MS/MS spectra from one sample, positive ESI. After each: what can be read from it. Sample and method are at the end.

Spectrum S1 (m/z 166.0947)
83.060 (157, C4H7N2+ (C4H5NO lost)), 108.062 (55), 122.071 (66, C6H8N3+ (C2H4O lost)), 123.082 (93), 124.087 (999, C6H10N3+ (C2H2O lost)), 125.070 (177, C6H9N2O+ (C2H3N lost)), 137.099 (51), 148.089 (97), 149.083 (42)
Interpretation: C8H12N3O+; most likely C8H11N3O as [M+H]+. No structure assigned. Estimated probability 0.88. Retention 10.5 min.
Chance of each structure for C8H11N3O [M+H]+: CC(=O)Nc1ccc(C)c(N)n1 (in silico) (0.08); CC(=O)Nc1cc(C)cc(N)n1 (in silico) (0.04); CC(=O)Nc1nc(N)ccc1C (in silico) (0.03); not listed (0.85)

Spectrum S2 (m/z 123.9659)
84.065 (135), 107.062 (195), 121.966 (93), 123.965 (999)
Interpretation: Reads as inorganic or metal-containing ion. This scan alone may not settle the call. Estimated probability 0.66. Retention 10.2 min.

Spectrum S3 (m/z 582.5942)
81.031 (70), 201.165 (77), 243.174 (145), 254.246 (72), 281.301 (145), 282.249 (97), 282.282 (637), 283.287 (140), 299.300 (205), 345.241 (85), 515.321 (120), 537.538 (999, C34H69N2O2+ (C2H7N lost)), 538.541 (407), 559.850 (95)
Interpretation: [M+NH4]+ of C36H72N2O2; a weak lead is N-[2-(hexadecanoylamino)ethyl]octadecanamide, CCCCCCCCCCCCCCCCCC(=O)NCCNC(=O)CCCCCCCCCCCCCCC or something close to it. This scan alone may not settle the call. Estimated probability 0.67. Retention 10.5 min.
Chance of each structure for C36H72N2O2 [M+NH4]+: N-[2-(hexadecanoylamino)ethyl]octadecanamide, CCCCCCCCCCCCCCCCCC(=O)NCCNC(=O)CCCCCCCCCCCCCCC (0.67); not listed (0.33)

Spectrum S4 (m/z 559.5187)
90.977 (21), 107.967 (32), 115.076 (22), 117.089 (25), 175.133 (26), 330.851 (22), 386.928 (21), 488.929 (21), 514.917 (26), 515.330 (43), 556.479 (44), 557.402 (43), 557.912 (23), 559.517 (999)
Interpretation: Ion formula probably C34H68N2NaO2+. Another ion of the same compound would help confirm this. Retention 10.4 min.

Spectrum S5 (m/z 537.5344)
281.293 (153), 282.281 (999, C18H36NO+), 283.281 (213), 299.307 (168, C18H39N2O+), 300.310 (43), 537.537 (422, precursor)
Interpretation: [M+H]+ of C34H68N2O2; a weak lead is N-[2-(hexadecanoylamino)ethyl]hexadecanamide, CCCCCCCCCCCCCCCC(=O)NCCNC(=O)CCCCCCCCCCCCCCC or something close to it. Likely class: Fatty Acyls. This scan alone may not settle the call. Estimated probability 0.63. Retention 10.5 min.
Chance of each structure for C34H68N2O2 [M+H]+: N-[2-(hexadecanoylamino)ethyl]hexadecanamide, CCCCCCCCCCCCCCCC(=O)NCCNC(=O)CCCCCCCCCCCCCCC (0.63); not listed (0.37)

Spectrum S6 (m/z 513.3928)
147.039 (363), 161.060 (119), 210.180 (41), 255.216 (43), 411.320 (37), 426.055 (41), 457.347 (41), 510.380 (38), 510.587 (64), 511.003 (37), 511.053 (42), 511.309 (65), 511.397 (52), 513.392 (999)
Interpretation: Ion formula probably C33H53O4+. Retention 10.1 min.

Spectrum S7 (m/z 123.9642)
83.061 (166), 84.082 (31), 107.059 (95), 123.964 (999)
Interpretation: Reads as inorganic or metal-containing ion. This scan alone may not settle the call. Estimated probability 0.69. Retention 10.4 min.

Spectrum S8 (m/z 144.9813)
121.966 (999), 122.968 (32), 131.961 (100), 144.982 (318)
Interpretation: Reads as inorganic or metal-containing ion. Estimated probability 0.80. Retention 10.1 min.

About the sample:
Organism or sample type: Homo sapiens
Instrument: maXis impact HD
Preparation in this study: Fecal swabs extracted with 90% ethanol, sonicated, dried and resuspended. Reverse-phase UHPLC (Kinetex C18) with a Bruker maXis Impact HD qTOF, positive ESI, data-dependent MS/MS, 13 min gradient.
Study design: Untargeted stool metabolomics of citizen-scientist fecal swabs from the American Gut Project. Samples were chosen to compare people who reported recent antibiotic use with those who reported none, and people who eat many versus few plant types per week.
Extract: 90% ethanol-water
Material: stool (fecal swab)
Method: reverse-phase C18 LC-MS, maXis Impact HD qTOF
Project: American Gut Phase 1 - Metabolomics
